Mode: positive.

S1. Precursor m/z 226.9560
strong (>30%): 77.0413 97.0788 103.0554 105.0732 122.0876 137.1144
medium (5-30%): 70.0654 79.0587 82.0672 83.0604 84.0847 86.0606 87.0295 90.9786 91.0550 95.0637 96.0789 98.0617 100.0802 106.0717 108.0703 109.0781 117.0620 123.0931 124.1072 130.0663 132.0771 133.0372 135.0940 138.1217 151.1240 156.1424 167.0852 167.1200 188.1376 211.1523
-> No annotation. Observed at 0.7 min.

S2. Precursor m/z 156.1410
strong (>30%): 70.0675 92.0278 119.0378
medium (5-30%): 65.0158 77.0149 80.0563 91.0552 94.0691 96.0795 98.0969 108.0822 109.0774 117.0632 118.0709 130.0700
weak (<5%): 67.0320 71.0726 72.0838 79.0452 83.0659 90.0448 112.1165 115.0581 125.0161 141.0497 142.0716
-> No annotation. Observed at 0.7 min.

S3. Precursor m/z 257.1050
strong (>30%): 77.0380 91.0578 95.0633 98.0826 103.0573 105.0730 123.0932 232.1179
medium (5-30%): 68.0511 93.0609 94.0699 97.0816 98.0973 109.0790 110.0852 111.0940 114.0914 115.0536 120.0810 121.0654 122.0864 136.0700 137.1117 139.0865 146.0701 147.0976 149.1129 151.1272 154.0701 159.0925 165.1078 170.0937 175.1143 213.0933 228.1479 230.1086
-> Small ions: 159.0925 C10H11N2+, 123.0932 C7H11N2+, 120.0810 C8H10N+, 98.0973 C6H12N+. Observed at 0.7 min.

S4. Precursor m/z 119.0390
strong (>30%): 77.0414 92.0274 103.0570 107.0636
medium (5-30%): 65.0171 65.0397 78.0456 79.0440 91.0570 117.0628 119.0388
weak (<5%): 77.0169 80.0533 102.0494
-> Neutral losses: HCN to 92.0274. Small ions: 65.0397 C5H5+. Observed at 0.7 min.

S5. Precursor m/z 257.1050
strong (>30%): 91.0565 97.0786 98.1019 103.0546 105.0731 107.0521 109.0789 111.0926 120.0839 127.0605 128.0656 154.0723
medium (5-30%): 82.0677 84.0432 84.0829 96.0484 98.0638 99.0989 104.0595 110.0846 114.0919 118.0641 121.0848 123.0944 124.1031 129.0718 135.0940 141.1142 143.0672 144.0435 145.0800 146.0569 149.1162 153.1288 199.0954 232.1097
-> Small ions: 153.1288 C10H17O+, 111.0926 C6H11N2+, 103.0546 C8H7+. Observed at 0.7 min.

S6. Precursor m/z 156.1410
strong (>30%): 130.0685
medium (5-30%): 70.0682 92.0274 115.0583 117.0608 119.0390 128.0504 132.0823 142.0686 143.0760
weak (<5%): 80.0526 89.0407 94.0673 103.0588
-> Not annotated. Observed at 0.7 min.

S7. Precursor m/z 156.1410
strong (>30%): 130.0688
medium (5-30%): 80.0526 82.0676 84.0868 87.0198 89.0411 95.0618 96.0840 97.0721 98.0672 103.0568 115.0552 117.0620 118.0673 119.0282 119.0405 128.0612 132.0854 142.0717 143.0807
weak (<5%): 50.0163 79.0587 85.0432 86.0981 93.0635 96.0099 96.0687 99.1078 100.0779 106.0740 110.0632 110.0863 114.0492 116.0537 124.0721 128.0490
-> No annotation. Observed at 0.8 min.

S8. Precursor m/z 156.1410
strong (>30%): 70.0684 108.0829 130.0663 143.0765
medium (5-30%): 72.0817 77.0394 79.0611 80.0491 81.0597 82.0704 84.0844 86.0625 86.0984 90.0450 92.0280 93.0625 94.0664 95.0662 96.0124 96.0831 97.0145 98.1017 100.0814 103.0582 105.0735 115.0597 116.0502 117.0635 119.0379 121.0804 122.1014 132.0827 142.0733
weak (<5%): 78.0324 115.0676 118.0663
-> Small ions: 72.0817 C4H10N+. Observed at 0.8 min.

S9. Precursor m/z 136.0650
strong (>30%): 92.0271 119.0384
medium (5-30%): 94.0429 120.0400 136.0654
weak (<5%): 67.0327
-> Neutral losses: NH3 to 119.0384. Candidate ion formulas, none certain: C4H11ClN3+ 0.40. Observed at 0.8 min.

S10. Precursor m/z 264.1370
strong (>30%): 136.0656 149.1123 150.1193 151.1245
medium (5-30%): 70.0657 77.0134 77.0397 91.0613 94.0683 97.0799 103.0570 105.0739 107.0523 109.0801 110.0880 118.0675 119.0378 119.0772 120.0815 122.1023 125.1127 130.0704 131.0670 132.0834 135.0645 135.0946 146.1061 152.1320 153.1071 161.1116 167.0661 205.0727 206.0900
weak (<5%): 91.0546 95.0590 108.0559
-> Small ions: 151.1245 C9H15N2+, 120.0815 C8H10N+, 77.0397 C6H5+, 70.0657 C4H8N+. Observed at 0.8 min.

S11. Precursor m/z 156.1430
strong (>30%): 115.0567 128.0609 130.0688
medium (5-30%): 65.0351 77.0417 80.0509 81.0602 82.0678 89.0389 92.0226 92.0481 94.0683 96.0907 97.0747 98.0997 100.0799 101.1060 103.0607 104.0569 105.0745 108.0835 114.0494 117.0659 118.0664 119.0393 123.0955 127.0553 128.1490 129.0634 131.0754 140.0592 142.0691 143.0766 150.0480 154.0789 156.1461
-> Unassigned. Observed at 0.8 min.

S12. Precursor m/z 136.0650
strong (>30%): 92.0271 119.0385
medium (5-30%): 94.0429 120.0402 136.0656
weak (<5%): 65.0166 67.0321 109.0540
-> Neutral losses: NH3 to 119.0385. Candidate ion formulas, none certain: C4H11ClN3+ 0.34. Observed at 0.8 min.

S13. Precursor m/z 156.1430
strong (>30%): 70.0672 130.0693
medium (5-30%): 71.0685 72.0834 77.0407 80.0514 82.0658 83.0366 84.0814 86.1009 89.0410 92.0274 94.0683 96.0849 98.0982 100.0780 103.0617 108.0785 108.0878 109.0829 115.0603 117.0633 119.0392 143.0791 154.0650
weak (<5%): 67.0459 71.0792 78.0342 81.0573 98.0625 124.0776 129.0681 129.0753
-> Not annotated. Observed at 0.8 min.

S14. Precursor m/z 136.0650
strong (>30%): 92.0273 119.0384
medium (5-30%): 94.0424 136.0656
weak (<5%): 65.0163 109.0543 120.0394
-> Neutral losses: NH3 to 119.0384. Candidate ion formulas, none certain: C4H11ClN3+ 0.32. Observed at 0.8 min.

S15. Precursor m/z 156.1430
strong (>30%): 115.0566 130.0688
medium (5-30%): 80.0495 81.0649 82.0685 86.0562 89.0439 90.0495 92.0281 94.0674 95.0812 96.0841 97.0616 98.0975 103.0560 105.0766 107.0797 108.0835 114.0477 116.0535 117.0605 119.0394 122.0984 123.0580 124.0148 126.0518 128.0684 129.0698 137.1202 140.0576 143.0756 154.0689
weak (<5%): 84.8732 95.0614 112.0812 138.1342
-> Unknown. Observed at 0.8 min.

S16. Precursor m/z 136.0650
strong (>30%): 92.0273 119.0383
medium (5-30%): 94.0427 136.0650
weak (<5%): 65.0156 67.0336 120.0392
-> Neutral losses: NH3 to 119.0383. Candidate ion formulas, none certain: C4H11ClN3+ 0.42. Observed at 0.8 min.

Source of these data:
Organism: Bacillus velezensis
Instrument: Xevo G2 Q-Tof
Preparation in this study: Extracts from agar cultures analysed by LC-MS on a Xevo G2 Q-Tof, centroid data; three injections per sample.
Treatment: monoculture (no co-culture partner)
Medium: LB
Title: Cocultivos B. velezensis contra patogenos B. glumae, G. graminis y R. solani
